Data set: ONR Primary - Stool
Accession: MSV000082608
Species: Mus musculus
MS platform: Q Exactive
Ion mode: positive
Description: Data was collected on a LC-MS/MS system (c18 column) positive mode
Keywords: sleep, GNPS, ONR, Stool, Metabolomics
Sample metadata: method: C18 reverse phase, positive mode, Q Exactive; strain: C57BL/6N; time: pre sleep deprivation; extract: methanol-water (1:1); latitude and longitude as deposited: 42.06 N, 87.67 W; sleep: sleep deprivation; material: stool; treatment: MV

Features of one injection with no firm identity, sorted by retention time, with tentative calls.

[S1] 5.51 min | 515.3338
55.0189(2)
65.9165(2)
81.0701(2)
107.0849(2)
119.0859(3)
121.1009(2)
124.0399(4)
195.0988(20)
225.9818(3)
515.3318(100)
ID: Ion formula probably C29H48NaO6+. Estimated probability 0.74.
Peak formulas, by exact mass: m/z 515.3318 C29H48NaO6+ precursor; m/z 195.0988 C9H16NaO3+; m/z 121.1009 C9H13+; m/z 119.0859 C9H11+; m/z 107.0849 C8H11+; m/z 81.0701 C6H9+
Structure candidates for C29H48O6 [M+Na]+, most likely first: CCC(OC)C(C)C1OC1C(O)C(C)C=CC=C(C)C1OC(=O)CC(O)CCC(C)CC=CC1C 5%; 28-Homodolicholide, CC=C(C(C)C)C(O)C(O)C(C)C1CCC2C3COC(=O)C4CC(O)C(O)CC4(C)C3CCC12C 3%; CCCCCCC(C)CCCCCCCC(=O)CC(=O)OCCCc1cc(O)c(OC)c(OC)c1 (in silico) 3%; other 89%

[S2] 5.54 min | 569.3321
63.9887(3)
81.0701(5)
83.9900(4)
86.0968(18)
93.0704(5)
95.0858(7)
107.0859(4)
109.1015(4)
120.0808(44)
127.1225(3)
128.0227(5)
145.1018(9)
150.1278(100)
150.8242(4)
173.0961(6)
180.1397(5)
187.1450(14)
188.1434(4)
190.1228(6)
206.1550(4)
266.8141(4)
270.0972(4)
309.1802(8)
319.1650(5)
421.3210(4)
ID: Low-mass fragments fit 150.1278 C10H16N+, 145.1018 C11H13+, 120.0808 C8H10N+, 95.0858 C7H11+, 93.0704 C7H9+, 86.0968 C5H12N+.

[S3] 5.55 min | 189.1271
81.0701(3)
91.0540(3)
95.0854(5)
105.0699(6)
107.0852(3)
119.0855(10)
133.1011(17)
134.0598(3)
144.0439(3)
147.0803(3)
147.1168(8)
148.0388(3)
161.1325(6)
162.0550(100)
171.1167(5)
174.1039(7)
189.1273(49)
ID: Ion formula C13H17O+; adduct and structure open. Some main peaks are unassigned, so the spectrum may be mixed.

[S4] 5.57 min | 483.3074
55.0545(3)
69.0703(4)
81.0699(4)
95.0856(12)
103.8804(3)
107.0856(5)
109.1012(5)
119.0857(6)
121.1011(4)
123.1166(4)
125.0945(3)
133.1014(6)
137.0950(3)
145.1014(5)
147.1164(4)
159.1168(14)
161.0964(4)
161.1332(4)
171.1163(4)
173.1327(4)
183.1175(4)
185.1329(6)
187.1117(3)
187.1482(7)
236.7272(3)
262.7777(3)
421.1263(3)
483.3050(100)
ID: Low-mass fragments fit 173.1327 C13H17+, 171.1163 C13H15+, 161.1332 C12H17+, 159.1168 C12H15+, 147.1164 C11H15+, 145.1014 C11H13+, 133.1014 C10H13+, 123.1166 C9H15+, 121.1011 C9H13+, 119.0857 C9H11+, 109.1012 C8H13+, 107.0856 C8H11+, 95.0856 C7H11+, 81.0699 C6H9+, 69.0703 C5H9+, 55.0545 C4H7+. Tentative formulas, best first: C23H48O8P+ (score 0.47, explains 96%); C25H43N2O7+ (score 0.10, explains 96%).

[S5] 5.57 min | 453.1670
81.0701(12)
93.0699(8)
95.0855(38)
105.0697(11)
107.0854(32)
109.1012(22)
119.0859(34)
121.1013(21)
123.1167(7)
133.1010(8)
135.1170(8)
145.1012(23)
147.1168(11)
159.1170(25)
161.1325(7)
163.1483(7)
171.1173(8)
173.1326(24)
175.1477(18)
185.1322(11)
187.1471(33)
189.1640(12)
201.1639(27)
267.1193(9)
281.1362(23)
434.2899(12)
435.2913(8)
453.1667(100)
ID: Ion formula probably C24H30KO6+. A better scan would help confirm this. Estimated probability 0.81.
Peak formulas, by exact mass: m/z 453.1667 C24H30KO6+ precursor; m/z 201.1639 C15H21+; m/z 189.1640 C14H21+; m/z 185.1322 C14H17+; m/z 175.1477 C13H19+; m/z 173.1326 C13H17+; m/z 171.1173 C13H15+; m/z 163.1483 C12H19+; m/z 161.1325 C12H17+; m/z 159.1170 C12H15+; m/z 147.1168 C11H15+; m/z 145.1012 C11H13+; m/z 135.1170 C10H15+; m/z 133.1010 C10H13+; m/z 123.1167 C9H15+; m/z 121.1013 C9H13+; m/z 119.0859 C9H11+; m/z 109.1012 C8H13+; m/z 107.0854 C8H11+; m/z 105.0697 C8H9+; m/z 95.0855 C7H11+; m/z 93.0699 C7H9+; m/z 81.0701 C6H9+

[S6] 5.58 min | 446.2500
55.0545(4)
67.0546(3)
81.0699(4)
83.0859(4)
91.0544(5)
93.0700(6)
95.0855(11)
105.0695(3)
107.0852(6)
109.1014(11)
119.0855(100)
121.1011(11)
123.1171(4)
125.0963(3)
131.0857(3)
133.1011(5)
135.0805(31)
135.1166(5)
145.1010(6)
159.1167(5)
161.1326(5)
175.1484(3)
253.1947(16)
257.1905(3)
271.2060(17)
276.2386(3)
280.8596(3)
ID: Low-mass fragments fit 161.1326 C12H17+, 159.1167 C12H15+, 145.1010 C11H13+, 135.1166 C10H15+, 135.0805 C9H11O+, 121.1011 C9H13+, 119.0855 C9H11+, 109.1014 C8H13+, 107.0852 C8H11+, 95.0855 C7H11+, 93.0700 C7H9+. Tentative formulas, best first: C20H36N3O8+ (score 0.22, explains 100%); C29H36NOS+ (score 0.08, explains 100%). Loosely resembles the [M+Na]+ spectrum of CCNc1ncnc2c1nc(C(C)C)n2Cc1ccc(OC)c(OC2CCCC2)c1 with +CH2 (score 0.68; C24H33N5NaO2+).

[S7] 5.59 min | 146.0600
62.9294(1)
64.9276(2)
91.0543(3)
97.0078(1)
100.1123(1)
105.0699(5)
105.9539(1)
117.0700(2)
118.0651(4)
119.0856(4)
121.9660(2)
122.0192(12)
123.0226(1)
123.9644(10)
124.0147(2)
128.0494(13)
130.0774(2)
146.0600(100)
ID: Ion formula C9H8NO+; adduct and structure open.

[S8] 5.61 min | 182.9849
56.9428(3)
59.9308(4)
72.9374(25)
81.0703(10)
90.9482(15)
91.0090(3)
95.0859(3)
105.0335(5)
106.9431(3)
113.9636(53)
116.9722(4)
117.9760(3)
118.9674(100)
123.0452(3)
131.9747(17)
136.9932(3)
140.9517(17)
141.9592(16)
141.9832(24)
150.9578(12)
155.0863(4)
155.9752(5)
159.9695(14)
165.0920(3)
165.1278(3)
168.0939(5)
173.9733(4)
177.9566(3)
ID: Likely inorganic or metal-containing ion. Estimated probability 0.80.
